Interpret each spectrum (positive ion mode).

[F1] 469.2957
158.0831|19 [C10H10N2+•] 159.0906|5 [C10H11N2+] 171.0904|19 [C11H11N2+] 186.0905|5 [C12H12NO+] 193.0857|10 198.1274|4 [C14H16N+] 199.1309|5 212.1436|5 [C15H18N+] 221.0815|5 [C13H9N4+] 225.1386|4 226.1220|4 [C15H16NO+] 227.1536|100 [C15H19N2+] 228.1564|19 233.0771|4 243.1487|27 [C15H19N2O+] 244.1541|4 263.1277|9 [C16H15N4+] 311.1417|4 325.1678|4 327.1505|4 351.1852|4 352.1863|5 353.1902|5 [C26H25O+] 354.1967|8 [C24H24N3+] 355.1979|4 368.2099|7 [C25H26N3+] 380.2124|8 383.2119|3 388.1535|3 395.2136|24 396.2152|7 397.2386|42 [C26H29N4+ (C4H8O lost)] 398.2437|14 412.2399|13 413.2440|5 469.2982|25 [C30H37N4O+ precursor]
Result: Ion C30H37N4O+, likely [M+H]+ of C30H36N4O; structure open. Observed at 3.0 min.

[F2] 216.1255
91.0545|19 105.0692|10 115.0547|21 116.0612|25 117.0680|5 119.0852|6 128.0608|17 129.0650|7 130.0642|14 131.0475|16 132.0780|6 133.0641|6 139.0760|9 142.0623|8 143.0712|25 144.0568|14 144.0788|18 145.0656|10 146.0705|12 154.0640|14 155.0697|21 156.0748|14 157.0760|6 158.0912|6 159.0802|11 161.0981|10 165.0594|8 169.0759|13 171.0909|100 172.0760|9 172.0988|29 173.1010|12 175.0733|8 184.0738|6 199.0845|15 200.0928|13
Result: By mass alone: 171.0909 C11H11N2+, 146.0705 C8H8N3+. Observed at 2.9 min.

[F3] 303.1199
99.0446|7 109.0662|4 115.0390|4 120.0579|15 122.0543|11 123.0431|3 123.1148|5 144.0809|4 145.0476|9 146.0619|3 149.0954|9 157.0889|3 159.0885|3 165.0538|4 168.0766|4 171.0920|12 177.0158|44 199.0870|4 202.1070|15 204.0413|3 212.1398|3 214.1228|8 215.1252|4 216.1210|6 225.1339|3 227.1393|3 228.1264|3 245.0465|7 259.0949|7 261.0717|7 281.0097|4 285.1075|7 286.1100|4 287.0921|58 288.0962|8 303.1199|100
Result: Best ion formula, uncertain: C15H20NaO5+. Observed at 2.9 min.

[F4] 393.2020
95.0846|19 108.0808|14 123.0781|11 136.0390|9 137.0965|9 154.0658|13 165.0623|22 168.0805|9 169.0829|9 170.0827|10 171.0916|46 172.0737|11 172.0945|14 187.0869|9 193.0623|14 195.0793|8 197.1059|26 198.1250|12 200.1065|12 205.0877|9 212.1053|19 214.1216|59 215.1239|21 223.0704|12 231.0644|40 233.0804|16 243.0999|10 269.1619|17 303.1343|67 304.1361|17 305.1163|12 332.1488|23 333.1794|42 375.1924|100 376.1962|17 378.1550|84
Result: Neutral losses: H2O to 375.1924, C2H4O2 to 333.1794. By mass alone: 137.0965 C9H13O+, 108.0808 C7H10N+, 95.0846 C7H11+. Observed at 3.2 min.

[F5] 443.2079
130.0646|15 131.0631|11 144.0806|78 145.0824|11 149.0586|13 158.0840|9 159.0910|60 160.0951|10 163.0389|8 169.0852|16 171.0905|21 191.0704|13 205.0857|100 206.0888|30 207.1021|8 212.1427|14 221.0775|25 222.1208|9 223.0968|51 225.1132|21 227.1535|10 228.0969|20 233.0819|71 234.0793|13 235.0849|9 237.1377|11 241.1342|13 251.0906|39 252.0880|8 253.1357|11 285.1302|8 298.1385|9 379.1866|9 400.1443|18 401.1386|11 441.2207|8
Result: By mass alone: 171.0905 C11H11N2+, 159.0910 C10H11N2+, 144.0806 C10H10N+, 130.0646 C9H8N+. Often a marker: 159.0910 (tryptophan immonium); isomers are possible. Observed at 3.2 min.

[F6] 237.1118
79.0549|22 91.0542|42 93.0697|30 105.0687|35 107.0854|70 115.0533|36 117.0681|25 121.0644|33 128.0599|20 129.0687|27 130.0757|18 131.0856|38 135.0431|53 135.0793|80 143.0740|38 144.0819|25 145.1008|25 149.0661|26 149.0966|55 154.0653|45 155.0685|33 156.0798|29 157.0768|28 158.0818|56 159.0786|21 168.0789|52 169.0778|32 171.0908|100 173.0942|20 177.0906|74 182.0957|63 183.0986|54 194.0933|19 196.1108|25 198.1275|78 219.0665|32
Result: Ion formula C13H17O4+; adduct and structure open. Some main peaks are unassigned, so the spectrum may be mixed. Observed at 3.1 min.

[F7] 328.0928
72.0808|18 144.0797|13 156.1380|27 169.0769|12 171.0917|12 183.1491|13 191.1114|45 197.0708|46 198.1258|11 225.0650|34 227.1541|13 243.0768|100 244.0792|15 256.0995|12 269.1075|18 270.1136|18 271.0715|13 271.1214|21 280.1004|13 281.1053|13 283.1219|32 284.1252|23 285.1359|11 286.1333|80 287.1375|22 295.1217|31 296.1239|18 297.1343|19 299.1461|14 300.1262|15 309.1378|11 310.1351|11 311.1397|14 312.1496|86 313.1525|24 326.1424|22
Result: Best ion formula, uncertain: C16H14N3O5+. Some main peaks are unassigned, so the spectrum may be mixed. Observed at 3.2 min.

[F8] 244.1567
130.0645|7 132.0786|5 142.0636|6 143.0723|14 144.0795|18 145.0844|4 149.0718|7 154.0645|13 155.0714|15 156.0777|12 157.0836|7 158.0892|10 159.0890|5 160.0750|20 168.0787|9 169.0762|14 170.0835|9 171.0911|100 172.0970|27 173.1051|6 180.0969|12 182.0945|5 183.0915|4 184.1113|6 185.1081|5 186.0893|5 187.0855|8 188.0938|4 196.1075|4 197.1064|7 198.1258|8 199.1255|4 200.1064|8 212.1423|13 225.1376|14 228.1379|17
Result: By mass alone: 171.0911 C11H11N2+. Observed at 2.9 min.

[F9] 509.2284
187.0864|12 [C11H11N2O+] 205.0855|4 207.1009|27 [C12H15O3+] 208.1048|5 219.1007|4 224.1065|4 225.1116|7 [C12H17O4+] 233.0805|54 [C13H13O4+] 234.0840|6 241.1349|5 242.1183|7 [C15H16NO2+] 251.0913|17 [C13H15O5+] 254.1182|11 [C16H16NO2+] 259.1448|20 [C15H19N2O2+] 260.1475|5 267.1225|6 [C14H19O5+] 271.1440|4 301.1046|7 [C17H17O5+] 303.1204|10 [C17H19O5+] 346.1322|5 373.1542|10 [C23H21N2O3+] 374.1615|17 [C23H22N2O3+•] 375.1642|4 391.1651|14 [C23H23N2O4+] 392.1701|4 401.1498|6 419.1603|100 [C24H23N2O5+ (C4H10O2 lost)] 420.1630|31 421.1655|4 437.1719|42 [C24H25N2O6+ (C4H8O lost)] 438.1758|10 456.1847|4 473.2094|7 491.2185|32 [C28H31N2O6+ (H2O lost)] 492.2204|13 509.2280|46 [C28H33N2O7+ precursor]
Result: Best ion formula, uncertain: C28H33N2O7+. Observed at 3.1 min.

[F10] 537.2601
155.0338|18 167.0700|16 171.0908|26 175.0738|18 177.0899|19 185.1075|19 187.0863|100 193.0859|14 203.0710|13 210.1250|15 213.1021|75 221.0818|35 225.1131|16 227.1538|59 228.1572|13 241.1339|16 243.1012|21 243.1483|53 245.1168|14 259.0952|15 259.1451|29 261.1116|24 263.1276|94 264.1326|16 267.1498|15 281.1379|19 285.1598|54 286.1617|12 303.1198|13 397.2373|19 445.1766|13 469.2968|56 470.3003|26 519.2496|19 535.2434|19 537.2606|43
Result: Neutral losses: H2O to 519.2496. By mass alone: 171.0908 C11H11N2+, 155.0338 C7H7O4+. Observed at 3.0 min.

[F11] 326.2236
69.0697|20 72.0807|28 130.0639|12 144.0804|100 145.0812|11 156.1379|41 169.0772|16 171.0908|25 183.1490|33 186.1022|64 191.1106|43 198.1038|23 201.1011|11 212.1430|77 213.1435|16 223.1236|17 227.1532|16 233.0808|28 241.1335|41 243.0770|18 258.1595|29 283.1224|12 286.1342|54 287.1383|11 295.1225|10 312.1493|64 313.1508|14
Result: Neutral losses: C5H8 to 258.1595. By mass alone: 171.0908 C11H11N2+, 144.0804 C10H10N+, 72.0807 C4H10N+, 69.0697 C5H9+. Observed at 3.3 min.

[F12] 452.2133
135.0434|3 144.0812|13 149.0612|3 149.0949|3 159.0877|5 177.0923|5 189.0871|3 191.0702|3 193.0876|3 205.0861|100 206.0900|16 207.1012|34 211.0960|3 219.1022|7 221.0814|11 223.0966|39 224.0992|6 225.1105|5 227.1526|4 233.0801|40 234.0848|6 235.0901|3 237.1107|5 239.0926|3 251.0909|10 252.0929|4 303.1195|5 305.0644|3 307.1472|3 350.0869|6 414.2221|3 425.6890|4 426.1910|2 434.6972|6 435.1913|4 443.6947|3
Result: By mass alone: 144.0812 C10H10N+. Observed at 3.1 min.

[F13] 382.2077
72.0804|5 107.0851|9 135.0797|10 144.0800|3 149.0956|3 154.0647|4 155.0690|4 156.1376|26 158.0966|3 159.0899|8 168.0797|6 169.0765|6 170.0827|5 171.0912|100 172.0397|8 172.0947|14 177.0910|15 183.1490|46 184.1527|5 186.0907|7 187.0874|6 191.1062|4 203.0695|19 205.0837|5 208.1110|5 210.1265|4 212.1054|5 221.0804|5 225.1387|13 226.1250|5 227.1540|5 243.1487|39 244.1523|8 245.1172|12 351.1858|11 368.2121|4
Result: Candidate ion formulas, none certain: C17H28N5O5+, score 0.14. By mass alone: 171.0912 C11H11N2+, 107.0851 C8H11+, 72.0804 C4H10N+. Observed at 3.2 min.

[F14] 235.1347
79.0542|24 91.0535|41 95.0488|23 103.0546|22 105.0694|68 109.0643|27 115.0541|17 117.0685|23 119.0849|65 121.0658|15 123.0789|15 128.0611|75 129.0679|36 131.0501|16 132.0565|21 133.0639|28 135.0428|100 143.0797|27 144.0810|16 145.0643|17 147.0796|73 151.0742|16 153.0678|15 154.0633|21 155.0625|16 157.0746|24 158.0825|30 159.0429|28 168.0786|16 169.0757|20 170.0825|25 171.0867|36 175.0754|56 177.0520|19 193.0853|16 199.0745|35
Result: By mass alone: 115.0541 C9H7+, 103.0546 C8H7+, 79.0542 C6H7+. Observed at 3.1 min.

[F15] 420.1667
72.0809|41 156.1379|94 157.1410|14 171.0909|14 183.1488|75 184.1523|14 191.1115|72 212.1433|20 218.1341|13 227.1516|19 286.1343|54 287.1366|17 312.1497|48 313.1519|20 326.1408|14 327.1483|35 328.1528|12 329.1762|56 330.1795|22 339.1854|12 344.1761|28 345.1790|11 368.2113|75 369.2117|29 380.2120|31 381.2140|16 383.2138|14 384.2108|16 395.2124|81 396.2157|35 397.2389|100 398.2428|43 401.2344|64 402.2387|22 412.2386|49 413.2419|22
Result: By mass alone: 171.0909 C11H11N2+, 72.0809 C4H10N+. Observed at 3.2 min.

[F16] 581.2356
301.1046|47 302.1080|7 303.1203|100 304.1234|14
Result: Best ion formula, uncertain: C30H38NaO10+. Observed at 3.1 min.

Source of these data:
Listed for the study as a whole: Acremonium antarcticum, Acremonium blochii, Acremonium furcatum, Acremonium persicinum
MS platform: impact HD
Preparation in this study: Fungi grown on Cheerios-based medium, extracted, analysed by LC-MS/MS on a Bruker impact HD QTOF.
Sample metadata: medium: Cheerios-based medium; method: LC-MS/MS, Bruker impact HD
Study: Metabolomic fungi samples grown on a Cheerios-based medium
Tags: Metabolomic, fungi, Microbes, Cheerios
Repository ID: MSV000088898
